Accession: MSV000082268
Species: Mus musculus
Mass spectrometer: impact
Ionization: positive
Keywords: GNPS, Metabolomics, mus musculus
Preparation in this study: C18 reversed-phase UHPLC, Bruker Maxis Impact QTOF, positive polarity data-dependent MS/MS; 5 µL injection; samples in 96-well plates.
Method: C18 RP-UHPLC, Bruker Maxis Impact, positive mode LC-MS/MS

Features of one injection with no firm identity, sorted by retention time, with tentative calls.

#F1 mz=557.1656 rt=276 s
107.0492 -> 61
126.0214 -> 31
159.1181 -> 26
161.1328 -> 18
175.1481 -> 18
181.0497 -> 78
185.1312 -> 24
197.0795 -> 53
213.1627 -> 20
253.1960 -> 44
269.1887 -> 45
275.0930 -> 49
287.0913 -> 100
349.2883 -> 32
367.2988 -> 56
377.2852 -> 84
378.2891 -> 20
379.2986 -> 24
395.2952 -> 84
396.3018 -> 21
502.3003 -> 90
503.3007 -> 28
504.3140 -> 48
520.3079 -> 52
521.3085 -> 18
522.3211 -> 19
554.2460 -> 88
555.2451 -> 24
Small ions: 161.1328 C12H17+, 107.0492 C7H7O+.

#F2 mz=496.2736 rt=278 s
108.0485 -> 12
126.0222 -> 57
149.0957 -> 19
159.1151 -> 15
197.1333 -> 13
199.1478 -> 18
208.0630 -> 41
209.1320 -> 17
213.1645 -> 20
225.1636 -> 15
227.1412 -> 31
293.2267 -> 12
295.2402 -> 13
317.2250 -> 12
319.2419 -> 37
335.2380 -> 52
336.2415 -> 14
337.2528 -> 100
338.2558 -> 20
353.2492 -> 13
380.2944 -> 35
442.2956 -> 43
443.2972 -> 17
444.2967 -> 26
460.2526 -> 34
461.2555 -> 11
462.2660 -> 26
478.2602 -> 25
Neutral losses: 2 H2O to 460.2526. Fragments: 460.2526 C26H38NO4S+, 337.2528 C24H33O+, 335.2380 C24H31O+, 319.2419 C24H31+, 208.0630 C7H14NO4S+, 126.0222 C2H8NO3S+. C26H42NO6S+; most likely C26H43NO7S as [M+H-H2O]+. No structure assigned. Likely class: Steroids and steroid derivatives.
Possible structures (probability): CC(CCC(=O)NCCS(=O)(=O)O)C1CCC2C3=CCC4CC(O)CCC4(C)C3=CC(O)C21C as [M+H]+ (in silico) 0.10; CC(CCC(=O)NCCS(=O)(=O)O)C1CCC2C3C(O)CC4CC(=O)CCC4(C)C3CC(O)C12C as [M+H-H2O]+ 0.09; other 0.81

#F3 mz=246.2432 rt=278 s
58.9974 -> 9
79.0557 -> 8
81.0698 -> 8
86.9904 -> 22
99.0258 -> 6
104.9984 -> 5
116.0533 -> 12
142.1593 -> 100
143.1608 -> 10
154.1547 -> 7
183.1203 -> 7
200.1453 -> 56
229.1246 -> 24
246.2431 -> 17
Peaks explained: 142.1593 C9H20N+, 81.0698 C6H9+. Tentative composition C14H32NO2+.
